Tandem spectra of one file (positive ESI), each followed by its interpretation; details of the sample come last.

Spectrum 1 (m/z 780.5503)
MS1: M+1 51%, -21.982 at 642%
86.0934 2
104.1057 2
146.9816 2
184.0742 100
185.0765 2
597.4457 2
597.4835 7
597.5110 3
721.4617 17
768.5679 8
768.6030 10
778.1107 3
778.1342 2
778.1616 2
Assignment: Likely formula C44H78NO8P ([M+H]+, ion C44H79NO8P+). Class: Glycerophospholipids. It comes off at 2.4 min.

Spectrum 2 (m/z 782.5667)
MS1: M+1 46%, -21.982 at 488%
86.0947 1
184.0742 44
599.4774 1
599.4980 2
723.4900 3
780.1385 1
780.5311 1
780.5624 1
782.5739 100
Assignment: Ion formula probably C42H82NNaO8P+. It comes off at 2.4 min.
Fragment ions: 782.5739 = C42H82NNaO8P+ (precursor); 723.4900 = C39H73NaO8P+ loss of C3H9N

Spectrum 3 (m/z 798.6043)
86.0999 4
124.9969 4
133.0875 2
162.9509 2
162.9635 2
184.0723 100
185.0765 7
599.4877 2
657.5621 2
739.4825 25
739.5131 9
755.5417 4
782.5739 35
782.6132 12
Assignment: Ion formula probably C45H85NO8P+. It comes off at 2.4 min.
Fragment ions: 782.5739 = C44H81NO8P+ loss of CH4; 184.0723 = C5H15NO4P+

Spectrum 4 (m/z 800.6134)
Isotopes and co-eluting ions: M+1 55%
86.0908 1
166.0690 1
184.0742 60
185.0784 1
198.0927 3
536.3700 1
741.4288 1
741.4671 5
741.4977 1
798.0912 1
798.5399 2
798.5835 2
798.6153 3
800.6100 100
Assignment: Ion formula probably C45H87NO8P+. Class: Glycerophospholipids. It comes off at 2.4 min.
Fragment ions: 800.6100 = C45H87NO8P+ (precursor); 198.0927 = C13H12NO+

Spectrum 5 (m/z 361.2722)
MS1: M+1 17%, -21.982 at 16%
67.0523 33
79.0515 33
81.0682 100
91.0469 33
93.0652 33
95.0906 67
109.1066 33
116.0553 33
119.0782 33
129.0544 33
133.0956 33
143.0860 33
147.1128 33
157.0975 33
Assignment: Composition C23H37O3+; not identified further. Possibly formed in the source. Some main peaks are unassigned, so the spectrum may be mixed. It comes off at 2.4 min.

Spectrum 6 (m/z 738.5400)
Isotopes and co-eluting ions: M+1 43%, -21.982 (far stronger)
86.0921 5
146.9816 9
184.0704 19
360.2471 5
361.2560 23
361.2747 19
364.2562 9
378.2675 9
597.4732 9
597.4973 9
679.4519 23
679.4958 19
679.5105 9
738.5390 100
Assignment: Ion formula probably C40H78NNaO7P+. Another ion of the same compound would help confirm this. It comes off at 2.4 min.
Fragment ions: 738.5390 = C40H78NNaO7P+ (precursor); 679.5105 = C40H72O6P+ loss of H6NNaO; 361.2747 = C23H37O3+; 146.9816 = C2H5NaO4P+

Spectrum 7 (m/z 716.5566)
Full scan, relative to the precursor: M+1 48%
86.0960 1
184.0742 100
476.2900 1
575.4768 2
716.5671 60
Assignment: Probably PC O-32:2, C40H78NO7P, as [M+H]+. It comes off at 2.4 min.

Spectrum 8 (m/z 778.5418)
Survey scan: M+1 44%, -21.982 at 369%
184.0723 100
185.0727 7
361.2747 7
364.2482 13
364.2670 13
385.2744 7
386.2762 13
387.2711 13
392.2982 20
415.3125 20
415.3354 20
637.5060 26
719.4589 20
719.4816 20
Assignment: A weak lead: PC 36:6, C44H76NO8P, [M+H]+. A better scan would help confirm this. It comes off at 2.4 min.
Fragment ions: 719.4589 = C41H68O8P+ loss of C3H9N; 364.2482 = C21H34NO4+; 361.2747 = C23H37O3+; 184.0723 = C5H15NO4P+

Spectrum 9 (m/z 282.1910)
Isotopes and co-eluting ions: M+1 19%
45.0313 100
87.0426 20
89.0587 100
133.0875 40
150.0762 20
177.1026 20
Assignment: Ion formula probably C12H28NO6+. This spectrum alone may not be enough to confirm it. It comes off at 2.4 min.
Fragment ions: 150.0762 = C5H12NO4+; 89.0587 = C4H9O2+; 87.0426 = C4H7O2+
Ranked candidates for C12H27NO6 [M+H]+: OCCOCCOCCOCCN(CCO)CCO: 12%; OCCOCCNCCOCCOCCOCCO: 4%; something else: 84%

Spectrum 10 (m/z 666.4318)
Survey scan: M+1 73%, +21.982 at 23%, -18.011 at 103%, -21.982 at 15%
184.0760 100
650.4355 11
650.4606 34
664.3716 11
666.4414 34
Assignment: A weak lead: PC 25:1;O2, C33H64NO10P, [M+H]+. It comes off at 2.4 min.
Fragment ions: 184.0760 = C12H10NO+

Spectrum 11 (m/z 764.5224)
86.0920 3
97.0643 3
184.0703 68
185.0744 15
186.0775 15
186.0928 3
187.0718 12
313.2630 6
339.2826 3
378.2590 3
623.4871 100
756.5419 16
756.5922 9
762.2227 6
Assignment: Composition C43H75NO8P+; not identified further. The spectrum may be mixed. It comes off at 2.4 min.

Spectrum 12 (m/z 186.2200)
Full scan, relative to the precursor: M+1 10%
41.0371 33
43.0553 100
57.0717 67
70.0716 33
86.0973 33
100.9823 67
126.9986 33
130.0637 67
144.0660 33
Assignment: Ion formula probably C12H28N+. Some main peaks are unassigned, so the spectrum may be mixed. It comes off at 2.4 min.

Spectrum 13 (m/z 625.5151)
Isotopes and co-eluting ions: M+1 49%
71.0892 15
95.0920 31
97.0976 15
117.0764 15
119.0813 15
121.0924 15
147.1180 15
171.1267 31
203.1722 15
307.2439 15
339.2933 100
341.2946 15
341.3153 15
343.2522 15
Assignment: Composition C39H70NaO4+; not identified further. Another ion of the same compound would help confirm this. It comes off at 2.4 min.

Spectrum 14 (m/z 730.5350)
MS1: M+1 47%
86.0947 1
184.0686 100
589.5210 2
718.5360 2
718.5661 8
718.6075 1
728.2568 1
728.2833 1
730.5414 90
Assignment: Composition C40H77NO8P+; not identified further. A better scan would help confirm this. Some main peaks are unassigned, so the spectrum may be mixed. It comes off at 2.4 min.

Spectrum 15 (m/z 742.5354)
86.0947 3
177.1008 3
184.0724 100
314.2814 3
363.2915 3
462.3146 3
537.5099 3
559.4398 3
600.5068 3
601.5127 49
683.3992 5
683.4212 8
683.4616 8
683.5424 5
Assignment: Ion formula probably C41H77NO8P+. Class: Glycerophospholipids. It comes off at 2.4 min.
Fragment ions: 683.4616 = C38H68O8P+ loss of C3H9N; 184.0724 = C5H15NO4P+

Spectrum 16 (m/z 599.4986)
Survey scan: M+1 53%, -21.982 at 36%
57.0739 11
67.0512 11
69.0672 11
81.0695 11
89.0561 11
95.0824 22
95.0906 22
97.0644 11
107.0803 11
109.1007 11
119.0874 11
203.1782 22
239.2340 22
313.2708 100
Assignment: Ion formula probably C37H68NaO4+. Another ion of the same compound would help confirm this. It comes off at 2.4 min.
Fragment ions: 313.2708 = C19H37O3+; 109.1007 = C8H13+; 97.0644 = C6H9O+; 81.0695 = C6H9+

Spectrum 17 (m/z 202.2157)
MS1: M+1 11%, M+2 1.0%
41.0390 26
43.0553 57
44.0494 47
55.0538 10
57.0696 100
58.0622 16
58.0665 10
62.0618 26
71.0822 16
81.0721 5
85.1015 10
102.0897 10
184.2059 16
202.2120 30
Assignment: Likely formula C12H27NO ([M+H]+, ion C12H28NO+). Class: Organonitrogen compounds. A better scan would help confirm this. It comes off at 2.5 min.
Fragment ions: 184.2059 = C12H26N+ loss of H2O; 85.1015 = C6H13+; 57.0696 = C4H9+; 55.0538 = C4H7+; 44.0494 = C2H6N+; 43.0553 = C3H7+; 41.0390 = C3H5+

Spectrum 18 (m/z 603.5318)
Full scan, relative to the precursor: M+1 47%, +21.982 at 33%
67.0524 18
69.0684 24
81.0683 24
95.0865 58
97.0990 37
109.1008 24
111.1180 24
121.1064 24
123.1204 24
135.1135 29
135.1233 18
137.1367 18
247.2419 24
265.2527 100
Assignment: By mass alone: 111.1180 C8H15+, 95.0865 C7H11+, 69.0684 C5H9+. It comes off at 2.5 min.

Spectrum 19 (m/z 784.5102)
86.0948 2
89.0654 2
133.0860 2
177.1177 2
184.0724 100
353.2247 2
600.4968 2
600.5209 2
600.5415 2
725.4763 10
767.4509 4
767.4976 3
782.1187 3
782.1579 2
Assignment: Ion formula probably C42H75NO10P+. It comes off at 2.5 min.
Fragment ions: 725.4763 = C40H70O9P+ loss of C2H5NO; 184.0724 = C5H15NO4P+

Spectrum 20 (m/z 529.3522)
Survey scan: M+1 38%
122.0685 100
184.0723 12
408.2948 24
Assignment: Ion formula probably C30H49N4O2S+. A better scan would help confirm this. Some main peaks are unassigned, so the spectrum may be mixed. It comes off at 2.5 min.

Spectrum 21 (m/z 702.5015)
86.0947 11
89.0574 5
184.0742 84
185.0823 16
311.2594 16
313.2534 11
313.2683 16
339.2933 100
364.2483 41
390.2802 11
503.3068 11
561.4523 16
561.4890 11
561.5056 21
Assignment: Ion formula probably C38H73NO8P+. The spectrum may be mixed. It comes off at 2.5 min.
Fragment ions: 561.4890 = C36H65O4+; 561.4523 = C35H61O5+; 364.2483 = C21H34NO4+; 313.2534 = C22H33O+; 311.2594 = C19H35O3+; 185.0823 = C9H13O4+

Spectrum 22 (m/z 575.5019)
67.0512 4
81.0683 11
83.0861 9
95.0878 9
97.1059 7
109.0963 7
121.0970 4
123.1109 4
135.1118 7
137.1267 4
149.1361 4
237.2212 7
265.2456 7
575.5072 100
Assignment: Ion formula probably C37H67O4+. It comes off at 2.5 min.

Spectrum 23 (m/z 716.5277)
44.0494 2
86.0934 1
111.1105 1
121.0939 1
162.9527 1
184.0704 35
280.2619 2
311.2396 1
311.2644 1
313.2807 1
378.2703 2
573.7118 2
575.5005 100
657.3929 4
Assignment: Ion formula probably C39H75NO8P+. Class: Glycerophospholipids. A better scan would help confirm this. It comes off at 2.5 min.
Fragment ions: 575.5005 = C37H67O4+

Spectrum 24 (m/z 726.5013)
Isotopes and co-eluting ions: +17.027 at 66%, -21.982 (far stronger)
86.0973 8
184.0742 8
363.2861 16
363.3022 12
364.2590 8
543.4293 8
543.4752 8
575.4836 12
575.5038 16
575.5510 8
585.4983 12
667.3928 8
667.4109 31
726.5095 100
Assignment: Ion formula probably C38H74NNaO8P+. Class: Glycerophospholipids. A better scan would help confirm this. It comes off at 2.5 min.
Fragment ions: 726.5095 = C38H74NNaO8P+ (precursor); 86.0973 = C5H12N+

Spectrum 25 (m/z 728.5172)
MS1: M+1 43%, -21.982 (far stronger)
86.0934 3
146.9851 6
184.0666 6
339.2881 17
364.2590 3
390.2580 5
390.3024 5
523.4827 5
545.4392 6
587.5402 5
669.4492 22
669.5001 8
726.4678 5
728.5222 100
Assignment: Likely formula C40H74NO8P ([M+H]+, ion C40H75NO8P+). A better scan would help confirm this. It comes off at 2.5 min.
Fragment ions: 728.5222 = C40H75NO8P+ (precursor); 669.4492 = C37H66O8P+ loss of C3H9N; 587.5402 = C39H71O3+; 523.4827 = C37H63O+; 390.3024 = C24H40NO3+; 364.2590 = C18H39NO4P+; 339.2881 = C21H39O3+; 146.9851 = C4H4O4P+

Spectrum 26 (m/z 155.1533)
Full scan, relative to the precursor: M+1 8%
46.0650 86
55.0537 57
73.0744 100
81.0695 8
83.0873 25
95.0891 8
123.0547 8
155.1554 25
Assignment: Likely formula C9H18N2 ([M+H]+, ion C9H19N2+). Class: Organonitrogen compounds. It comes off at 2.5 min.
Fragment ions: 155.1554 = C9H19N2+ (precursor); 81.0695 = C6H9+ loss of C3H10N2; 55.0537 = C4H7+; 46.0650 = C2H8N+
Ranked candidates for C9H18N2 [M+H]+: N'-cyclohexyl-N,N-dimethylmethanimidamide, CN(C)C=NC1CCCCC1: 46%; something else: 54%

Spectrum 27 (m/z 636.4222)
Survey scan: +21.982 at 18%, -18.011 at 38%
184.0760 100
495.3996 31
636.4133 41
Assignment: Composition C32H63NO9P+; not identified further. Class: Glycerophospholipids. A better scan would help confirm this. It comes off at 2.5 min.
Fragment ions: 184.0760 = C12H10NO+

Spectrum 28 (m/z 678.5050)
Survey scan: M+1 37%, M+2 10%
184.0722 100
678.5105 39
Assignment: Likely formula C36H72NO8P ([M+H]+, ion C36H73NO8P+). Class: Glycerophospholipids. A better scan would help confirm this. It comes off at 2.5 min.
Fragment ions: 678.5105 = C36H73NO8P+ (precursor); 184.0722 = C5H15NO4P+

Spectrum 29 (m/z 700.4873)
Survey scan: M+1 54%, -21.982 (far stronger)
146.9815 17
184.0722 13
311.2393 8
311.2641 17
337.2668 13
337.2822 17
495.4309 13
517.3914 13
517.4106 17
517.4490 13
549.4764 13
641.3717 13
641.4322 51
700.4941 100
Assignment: Ion formula probably C36H72NNaO8P+. Class: Glycerophospholipids. A better scan would help confirm this. It comes off at 2.5 min.
Fragment ions: 700.4941 = C36H72NNaO8P+ (precursor); 311.2393 = C22H31O+; 146.9815 = C2H5NaO4P+

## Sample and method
Species: Homo sapiens
Mass spectrometer: ABI Sciex 6600 TripleTOF
Material: Cultured cells
Genotype: wild type
Strain: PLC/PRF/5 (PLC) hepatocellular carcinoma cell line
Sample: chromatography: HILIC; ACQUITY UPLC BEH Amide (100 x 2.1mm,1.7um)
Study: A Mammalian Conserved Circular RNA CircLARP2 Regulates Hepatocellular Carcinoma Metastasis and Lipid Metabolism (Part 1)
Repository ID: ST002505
